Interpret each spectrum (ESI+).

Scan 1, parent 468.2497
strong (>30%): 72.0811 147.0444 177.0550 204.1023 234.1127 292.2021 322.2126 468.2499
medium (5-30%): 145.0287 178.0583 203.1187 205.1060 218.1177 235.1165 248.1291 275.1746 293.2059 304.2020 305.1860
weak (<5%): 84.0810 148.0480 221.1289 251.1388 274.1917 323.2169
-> [M+H]+ of C26H33N3O5; a weak lead is COc1cc(C=CC(=O)NCCCCNCCCNC(=O)C=Cc2ccc(O)cc2)ccc1O or something close to it. Observed at 2.8 min.
Fragment ions: 72.0811: C4H10N+; 84.0810: C5H10N+; 145.0287: C9H5O2+; 147.0444: C9H7O2+; 177.0550: C10H9O3+; 203.1187: C12H15N2O+; 204.1023: C12H14NO2+; 218.1177: C13H16NO2+; 221.1289: C12H17N2O2+; 234.1127: C13H16NO3+; 248.1291: C14H18NO3+; 251.1388: C13H19N2O3+; 274.1917: C16H24N3O+; 275.1746: C16H23N2O2+; 292.2021: C16H26N3O2+; 304.2020: C17H26N3O2+; 305.1860: C17H25N2O3+; 322.2126: C17H28N3O3+; 468.2499: C26H34N3O5+ (precursor)
Possible structures for C26H33N3O5 [M+H]+ (probability): COc1cc(C=CC(=O)NCCCCNCCCNC(=O)C=Cc2ccc(O)cc2)ccc1O 0.04; COc1cc(C=CC(=O)NCCCN(CCCCN)C(=O)C=Cc2ccc(O)cc2)ccc1O 0.04; COc1cc(C=CC(=O)NCCCNCCCCNC(=O)C=Cc2ccc(O)cc2)ccc1O 0.03; COc1cc(C=CC(=O)N(CCCCN)CCCNC(=O)C=Cc2ccc(O)cc2)ccc1O 0.03; something else 0.86

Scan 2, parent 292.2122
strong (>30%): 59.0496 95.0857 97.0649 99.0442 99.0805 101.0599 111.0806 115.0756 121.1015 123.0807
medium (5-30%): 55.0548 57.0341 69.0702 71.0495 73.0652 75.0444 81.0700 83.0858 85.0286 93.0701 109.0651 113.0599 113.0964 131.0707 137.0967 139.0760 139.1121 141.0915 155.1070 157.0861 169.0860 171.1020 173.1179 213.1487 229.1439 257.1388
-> Likely formula C14H26O5 ([M+NH4]+, ion C14H30NO5+). Observed at 2.8 min.
Fragment ions: 55.0548: C4H7+; 57.0341: C3H5O+; 59.0496: C3H7O+; 69.0702: C5H9+; 71.0495: C4H7O+; 73.0652: C4H9O+; 75.0444: C3H7O2+; 81.0700: C6H9+; 83.0858: C6H11+; 85.0286: C4H5O2+; 93.0701: C7H9+; 95.0857: C7H11+; 97.0649: C6H9O+; 99.0442: C5H7O2+; 99.0805: C6H11O+; 101.0599: C5H9O2+; 109.0651: C7H9O+; 111.0806: C7H11O+; 113.0599: C6H9O2+; 113.0964: C7H13O+; 115.0756: C6H11O2+; 121.1015: C9H13+; 123.0807: C8H11O+; 131.0707: C6H11O3+; 137.0967: C9H13O+; 139.0760: C8H11O2+; 139.1121: C9H15O+; 141.0915: C8H13O2+; 155.1070: C9H15O2+; 157.0861: C8H13O3+; 173.1179: C9H17O3+; 213.1487: C12H21O3+ (loss of C2H9NO2); 229.1439: C12H21O4+ (loss of C2H9NO)

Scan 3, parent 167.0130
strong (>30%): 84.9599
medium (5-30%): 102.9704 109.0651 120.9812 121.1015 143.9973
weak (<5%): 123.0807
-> Likely inorganic or metal-containing ion. Observed at 2.8 min.

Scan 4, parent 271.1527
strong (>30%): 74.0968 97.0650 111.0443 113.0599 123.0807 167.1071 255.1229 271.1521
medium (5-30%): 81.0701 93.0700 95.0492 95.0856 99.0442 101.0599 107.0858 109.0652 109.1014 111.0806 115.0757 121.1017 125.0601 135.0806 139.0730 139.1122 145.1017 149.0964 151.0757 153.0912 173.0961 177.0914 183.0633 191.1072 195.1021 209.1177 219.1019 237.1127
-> Low-mass fragments fit 149.0964 C10H13O+, 145.1017 C11H13+, 139.1122 C9H15O+, 135.0806 C9H11O+, 125.0601 C7H9O2+, 123.0807 C8H11O+, 121.1017 C9H13+, 115.0757 C6H11O2+, 113.0599 C6H9O2+, 111.0806 C7H11O+, 111.0443 C6H7O2+, 109.1014 C8H13+, 109.0652 C7H9O+, 107.0858 C8H11+, 101.0599 C5H9O2+, 99.0442 C5H7O2+, 97.0650 C6H9O+, 95.0856 C7H11+, 95.0492 C6H7O+, 93.0700 C7H9+, 81.0701 C6H9+, 74.0968 C4H12N+. Formula: undetermined. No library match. Observed at 2.8 min.

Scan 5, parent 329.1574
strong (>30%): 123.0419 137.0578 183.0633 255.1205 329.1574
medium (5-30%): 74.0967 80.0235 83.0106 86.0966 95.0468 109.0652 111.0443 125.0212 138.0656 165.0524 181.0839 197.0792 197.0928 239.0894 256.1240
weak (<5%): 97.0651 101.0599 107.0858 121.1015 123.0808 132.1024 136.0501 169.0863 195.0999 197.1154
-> Low-mass fragments fit 111.0443 C6H7O2+, 109.0652 C7H9O+, 86.0966 C5H12N+, 74.0967 C4H12N+. Often a marker: 86.0966 (leucine or isoleucine immonium); isomers are possible. Formula: undetermined. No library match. Observed at 2.9 min.

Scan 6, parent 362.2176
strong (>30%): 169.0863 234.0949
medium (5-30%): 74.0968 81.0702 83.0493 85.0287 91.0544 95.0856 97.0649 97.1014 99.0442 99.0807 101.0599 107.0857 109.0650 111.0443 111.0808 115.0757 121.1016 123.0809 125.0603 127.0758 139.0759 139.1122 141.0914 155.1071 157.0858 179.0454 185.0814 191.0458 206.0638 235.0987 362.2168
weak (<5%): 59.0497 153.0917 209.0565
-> Likely formula C17H28O7 ([M+NH4]+, ion C17H32NO7+). A better scan would help confirm this. Observed at 2.9 min.
Fragment ions: 59.0497: C3H7O+; 81.0702: C6H9+; 83.0493: C5H7O+; 85.0287: C4H5O2+; 91.0544: C7H7+; 95.0856: C7H11+; 97.0649: C6H9O+; 97.1014: C7H13+; 99.0442: C5H7O2+; 99.0807: C6H11O+; 101.0599: C5H9O2+; 107.0857: C8H11+; 109.0650: C7H9O+; 111.0443: C6H7O2+; 111.0808: C7H11O+; 115.0757: C6H11O2+; 121.1016: C9H13+; 123.0809: C8H11O+; 125.0603: C7H9O2+; 127.0758: C7H11O2+; 139.0759: C8H11O2+; 139.1122: C9H15O+; 141.0914: C8H13O2+; 153.0917: C9H13O2+; 155.1071: C9H15O2+; 157.0858: C8H13O3+; 169.0863: C9H13O3+; 185.0814: C9H13O4+; 362.2168: C17H32NO7+ (precursor)
Possible structures for C17H28O7 [M+NH4]+ (probability): COC1OC(CCC2OCC3OC(C)(C)OC23)C2OC(C)(C)OC12 0.06; Monic acid A, CC(=CC(=O)O)CC1OCC(CC2OC2C(C)C(C)O)C(O)C1O 0.04; something else 0.90

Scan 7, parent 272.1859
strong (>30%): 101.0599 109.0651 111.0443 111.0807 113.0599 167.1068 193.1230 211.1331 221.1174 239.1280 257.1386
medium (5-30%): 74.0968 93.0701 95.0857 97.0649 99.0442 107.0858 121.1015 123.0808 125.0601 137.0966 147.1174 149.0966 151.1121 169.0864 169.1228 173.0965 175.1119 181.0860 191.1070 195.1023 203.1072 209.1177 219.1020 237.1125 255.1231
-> Tentative composition C14H26NO4+. This ion alone may not settle the call. Observed at 2.9 min.
Fragment ions: 74.0968: C4H12N+; 93.0701: C7H9+; 95.0857: C7H11+; 97.0649: C6H9O+; 99.0442: C5H7O2+; 101.0599: C5H9O2+; 107.0858: C8H11+; 109.0651: C7H9O+; 111.0443: C6H7O2+; 111.0807: C7H11O+; 113.0599: C6H9O2+; 121.1015: C9H13+; 123.0808: C8H11O+; 125.0601: C7H9O2+; 137.0966: C9H13O+; 147.1174: C11H15+; 149.0966: C10H13O+; 151.1121: C10H15O+; 167.1068: C10H15O2+; 169.0864: C9H13O3+; 169.1228: C10H17O2+; 173.0965: C12H13O+ (loss of C2H13NO3); 175.1119: C12H15O+ (loss of C2H11NO3); 191.1070: C12H15O2+ (loss of C2H11NO2); 193.1230: C12H17O2+ (loss of C2H9NO2); 195.1023: C11H15O3+ (loss of C3H11NO); 209.1177: C12H17O3+ (loss of C2H9NO); 211.1331: C12H19O3+ (loss of C2H7NO)

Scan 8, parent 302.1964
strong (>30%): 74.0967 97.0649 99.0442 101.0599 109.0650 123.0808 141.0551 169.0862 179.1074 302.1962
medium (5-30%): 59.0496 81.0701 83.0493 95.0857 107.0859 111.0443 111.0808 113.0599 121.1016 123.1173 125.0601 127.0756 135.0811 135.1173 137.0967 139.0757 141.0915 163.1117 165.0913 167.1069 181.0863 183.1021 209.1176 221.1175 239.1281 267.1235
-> Composition C15H28NO5+; not identified further. A better scan would help confirm this. Observed at 2.9 min.
Fragment ions: 59.0496: C3H7O+; 81.0701: C6H9+; 83.0493: C5H7O+; 95.0857: C7H11+; 97.0649: C6H9O+; 99.0442: C5H7O2+; 101.0599: C5H9O2+; 107.0859: C8H11+; 109.0650: C7H9O+; 111.0443: C6H7O2+; 111.0808: C7H11O+; 113.0599: C6H9O2+; 121.1016: C9H13+; 123.0808: C8H11O+; 123.1173: C9H15+; 125.0601: C7H9O2+; 127.0756: C7H11O2+; 135.0811: C9H11O+; 135.1173: C10H15+; 137.0967: C9H13O+; 139.0757: C8H11O2+; 141.0551: C7H9O3+; 141.0915: C8H13O2+; 163.1117: C11H15O+; 165.0913: C10H13O2+; 167.1069: C10H15O2+; 169.0862: C9H13O3+; 183.1021: C10H15O3+; 209.1176: C12H17O3+ (loss of C3H11NO2); 221.1175: C13H17O3+ (loss of C2H11NO2); 239.1281: C13H19O4+ (loss of C2H9NO); 302.1962: C15H28NO5+ (precursor)

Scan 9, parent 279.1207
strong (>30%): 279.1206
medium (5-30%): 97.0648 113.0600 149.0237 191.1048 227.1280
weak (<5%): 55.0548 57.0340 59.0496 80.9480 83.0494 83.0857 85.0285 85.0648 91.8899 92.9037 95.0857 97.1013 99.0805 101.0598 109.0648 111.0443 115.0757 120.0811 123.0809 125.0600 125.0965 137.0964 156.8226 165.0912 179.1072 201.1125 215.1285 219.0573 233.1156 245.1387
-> Losses from the precursor: CH2O2 to 233.1156. Low-mass fragments fit 137.0964 C9H13O+, 125.0965 C8H13O+, 125.0600 C7H9O2+, 123.0809 C8H11O+, 120.0811 C8H10N+, 115.0757 C6H11O2+, 113.0600 C6H9O2+, 111.0443 C6H7O2+, 101.0598 C5H9O2+, 97.1013 C7H13+, 95.0857 C7H11+, 85.0648 C5H9O+, 85.0285 C4H5O2+, 83.0857 C6H11+, 83.0494 C5H7O+, 59.0496 C3H7O+, 57.0340 C3H5O+, 55.0548 C4H7+. Often a marker: 120.0811 (phenylalanine immonium); isomers are possible. Formula: undetermined. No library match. Observed at 2.9 min.

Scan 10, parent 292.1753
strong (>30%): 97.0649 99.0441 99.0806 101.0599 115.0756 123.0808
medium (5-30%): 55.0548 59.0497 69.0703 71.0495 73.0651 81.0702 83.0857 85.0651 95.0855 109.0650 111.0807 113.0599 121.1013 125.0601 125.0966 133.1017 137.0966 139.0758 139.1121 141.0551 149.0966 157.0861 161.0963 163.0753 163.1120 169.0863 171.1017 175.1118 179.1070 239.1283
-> Likely formula C13H22O6 ([M+NH4]+, ion C13H26NO6+). Observed at 2.9 min.
Fragment ions: 55.0548: C4H7+; 59.0497: C3H7O+; 69.0703: C5H9+; 71.0495: C4H7O+; 73.0651: C4H9O+; 81.0702: C6H9+; 83.0857: C6H11+; 85.0651: C5H9O+; 95.0855: C7H11+; 97.0649: C6H9O+; 99.0441: C5H7O2+; 99.0806: C6H11O+; 101.0599: C5H9O2+; 109.0650: C7H9O+; 111.0807: C7H11O+; 113.0599: C6H9O2+; 115.0756: C6H11O2+; 121.1013: C9H13+; 123.0808: C8H11O+; 125.0601: C7H9O2+; 125.0966: C8H13O+; 133.1017: C10H13+; 137.0966: C9H13O+; 139.0758: C8H11O2+; 139.1121: C9H15O+; 141.0551: C7H9O3+; 149.0966: C10H13O+; 157.0861: C8H13O3+; 161.0963: C11H13O+; 163.0753: C10H11O2+; 163.1120: C11H15O+; 171.1017: C9H15O3+; 175.1118: C12H15O+; 179.1070: C11H15O2+; 239.1283: C13H19O4+ (loss of 2 H2O + NH3)

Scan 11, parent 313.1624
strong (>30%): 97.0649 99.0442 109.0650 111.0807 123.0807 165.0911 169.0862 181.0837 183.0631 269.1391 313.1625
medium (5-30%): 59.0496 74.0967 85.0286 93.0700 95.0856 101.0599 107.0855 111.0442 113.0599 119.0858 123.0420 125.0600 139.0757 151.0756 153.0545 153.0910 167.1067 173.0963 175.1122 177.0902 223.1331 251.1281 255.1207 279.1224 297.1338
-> Likely formula C14H26O6 ([M+Na]+, ion C14H26NaO6+). A better scan would help confirm this. Observed at 2.9 min.
Fragment ions: 59.0496: C3H7O+; 85.0286: C4H5O2+; 93.0700: C7H9+; 95.0856: C7H11+; 97.0649: C6H9O+; 99.0442: C5H7O2+; 101.0599: C5H9O2+; 107.0855: C8H11+; 109.0650: C7H9O+; 111.0442: C6H7O2+; 111.0807: C7H11O+; 113.0599: C6H9O2+; 119.0858: C9H11+; 123.0420: C5H8NaO2+; 123.0807: C8H11O+; 125.0600: C7H9O2+; 139.0757: C8H11O2+; 151.0756: C9H11O2+; 153.0545: C8H9O3+; 153.0910: C9H13O2+; 165.0911: C10H13O2+; 167.1067: C10H15O2+; 169.0862: C9H13O3+; 173.0963: C12H13O+; 175.1122: C12H15O+; 181.0837: C8H14NaO3+; 183.0631: C7H12NaO4+; 223.1331: C13H19O3+ (loss of CH7NaO3); 255.1207: C11H20NaO5+ (loss of C3H6O); 313.1625: C14H26NaO6+ (precursor)

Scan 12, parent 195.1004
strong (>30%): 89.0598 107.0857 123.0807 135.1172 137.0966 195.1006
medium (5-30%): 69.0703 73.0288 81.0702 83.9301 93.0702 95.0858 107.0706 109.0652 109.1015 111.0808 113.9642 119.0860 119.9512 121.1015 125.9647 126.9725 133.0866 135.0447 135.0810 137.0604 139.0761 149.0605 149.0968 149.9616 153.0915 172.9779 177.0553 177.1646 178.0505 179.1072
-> Tentative composition C9H16NaO3+. The call may need more than this one scan. Observed at 3.0 min.
Fragment ions: 69.0703: C5H9+; 73.0288: C3H5O2+; 81.0702: C6H9+; 89.0598: C4H9O2+; 93.0702: C7H9+; 95.0858: C7H11+; 107.0706: C4H11O3+ (loss of C5H5Na); 107.0857: C8H11+ (loss of CH5NaO3); 109.0652: C7H9O+ (loss of C2H7NaO2); 109.1015: C8H13+ (loss of CH3NaO3); 111.0808: C7H11O+ (loss of C2H5NaO2); 119.0860: C9H11+ (loss of H5NaO3); 121.1015: C9H13+ (loss of H3NaO3); 123.0807: C8H11O+ (loss of CH5NaO2); 133.0866: C6H13O3+ (loss of C3H3Na); 135.0810: C9H11O+ (loss of H5NaO2); 137.0966: C9H13O+ (loss of H3NaO2); 139.0761: C8H11O2+ (loss of CH5NaO); 153.0915: C9H13O2+ (loss of H3NaO); 195.1006: C9H16NaO3+ (precursor)

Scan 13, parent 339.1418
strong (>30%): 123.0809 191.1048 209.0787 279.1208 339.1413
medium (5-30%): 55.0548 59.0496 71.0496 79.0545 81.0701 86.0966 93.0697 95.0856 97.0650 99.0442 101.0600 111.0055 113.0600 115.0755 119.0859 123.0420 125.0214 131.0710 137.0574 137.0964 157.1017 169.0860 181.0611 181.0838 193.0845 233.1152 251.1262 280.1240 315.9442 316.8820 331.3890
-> Losses from the precursor: C2H4O2 to 279.1208, C6H10O4 to 193.0845. Low-mass fragments fit 157.1017 C12H13+, 137.0964 C9H13O+, 131.0710 C6H11O3+, 123.0809 C8H11O+, 119.0859 C9H11+, 115.0755 C6H11O2+, 113.0600 C6H9O2+, 101.0600 C5H9O2+, 99.0442 C5H7O2+, 97.0650 C6H9O+, 95.0856 C7H11+, 93.0697 C7H9+, 86.0966 C5H12N+, 81.0701 C6H9+, 79.0545 C6H7+, 71.0496 C4H7O+, 59.0496 C3H7O+, 55.0548 C4H7+. Often a marker: 86.0966 (leucine or isoleucine immonium); isomers are possible. Formula: undetermined. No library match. Observed at 3.0 min.

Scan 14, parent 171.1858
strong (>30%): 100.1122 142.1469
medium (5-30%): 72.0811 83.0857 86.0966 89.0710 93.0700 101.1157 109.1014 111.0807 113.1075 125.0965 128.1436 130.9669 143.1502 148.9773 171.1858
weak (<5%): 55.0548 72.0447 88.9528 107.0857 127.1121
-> Likely formula C10H22N2 ([M+H]+, ion C10H23N2+). Observed at 3.0 min.
Fragment ions: 55.0548: C4H7+; 72.0811: C4H10N+ (loss of C6H13N); 83.0857: C6H11+ (loss of C4H12N2); 86.0966: C5H12N+ (loss of C5H11N); 93.0700: C7H9+ (loss of C3H14N2); 100.1122: C6H14N+ (loss of C4H9N); 113.1075: C6H13N2+ (loss of C4H10); 128.1436: C8H18N+ (loss of C2H5N); 171.1858: C10H23N2+ (precursor)
Possible structures for C10H22N2 [M+H]+ (probability): N,N,N',N'-tetraethylethene-1,2-diamine, CCN(C=CN(CC)CC)CC 0.17; something else 0.83

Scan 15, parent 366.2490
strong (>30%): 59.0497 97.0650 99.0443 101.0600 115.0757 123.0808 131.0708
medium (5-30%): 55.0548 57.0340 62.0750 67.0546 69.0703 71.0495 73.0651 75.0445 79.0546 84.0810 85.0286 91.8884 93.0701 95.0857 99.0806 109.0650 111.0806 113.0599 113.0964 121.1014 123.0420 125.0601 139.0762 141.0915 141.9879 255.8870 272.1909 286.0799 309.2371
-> Likely formula C17H32O7 ([M+NH4]+, ion C17H36NO7+). Observed at 3.0 min.
Fragment ions: 55.0548: C4H7+; 57.0340: C3H5O+; 59.0497: C3H7O+; 67.0546: C5H7+; 69.0703: C5H9+; 71.0495: C4H7O+; 73.0651: C4H9O+; 75.0445: C3H7O2+; 79.0546: C6H7+; 85.0286: C4H5O2+; 93.0701: C7H9+; 95.0857: C7H11+; 97.0650: C6H9O+; 99.0443: C5H7O2+; 99.0806: C6H11O+; 101.0600: C5H9O2+; 109.0650: C7H9O+; 111.0806: C7H11O+; 113.0599: C6H9O2+; 113.0964: C7H13O+; 115.0757: C6H11O2+; 121.1014: C9H13+; 123.0808: C8H11O+; 125.0601: C7H9O2+; 131.0708: C6H11O3+; 139.0762: C8H11O2+; 141.0915: C8H13O2+

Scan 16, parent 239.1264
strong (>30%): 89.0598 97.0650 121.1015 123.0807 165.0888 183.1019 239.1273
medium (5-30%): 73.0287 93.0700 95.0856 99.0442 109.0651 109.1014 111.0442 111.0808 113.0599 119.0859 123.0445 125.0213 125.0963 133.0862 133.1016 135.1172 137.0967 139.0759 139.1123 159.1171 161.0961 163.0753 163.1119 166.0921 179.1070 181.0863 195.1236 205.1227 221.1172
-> Likely formula C11H20O4 ([M+Na]+, ion C11H20NaO4+). A better scan would help confirm this. Observed at 3.1 min.
Fragment ions: 73.0287: C3H5O2+; 89.0598: C4H9O2+; 93.0700: C7H9+; 95.0856: C7H11+; 97.0650: C6H9O+; 99.0442: C5H7O2+; 109.0651: C7H9O+; 109.1014: C8H13+; 111.0442: C6H7O2+; 111.0808: C7H11O+; 113.0599: C6H9O2+; 119.0859: C9H11+; 121.1015: C9H13+; 123.0445: C7H7O2+; 123.0807: C8H11O+; 125.0213: C4H6NaO3+; 125.0963: C8H13O+; 133.0862: C6H13O3+; 133.1016: C10H13+; 135.1172: C10H15+; 137.0967: C9H13O+; 139.0759: C8H11O2+; 139.1123: C9H15O+; 161.0961: C11H13O+ (loss of H7NaO3); 163.1119: C11H15O+ (loss of H5NaO3); 165.0888: C8H14NaO2+ (loss of C3H6O2); 179.1070: C11H15O2+ (loss of H5NaO2); 183.1019: C10H15O3+ (loss of CH5NaO); 239.1273: C11H20NaO4+ (precursor)

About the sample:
Organism or sample type: Mus musculus
Instrument: Q Exactive
Preparation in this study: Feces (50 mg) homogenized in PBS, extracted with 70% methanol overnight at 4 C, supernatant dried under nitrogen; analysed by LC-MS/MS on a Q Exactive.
Material: feces
Treatment: mono-colonized with Bacteroides cellulosilyticus
Project: Mono-Colonized GF Reporter Mice
Accession: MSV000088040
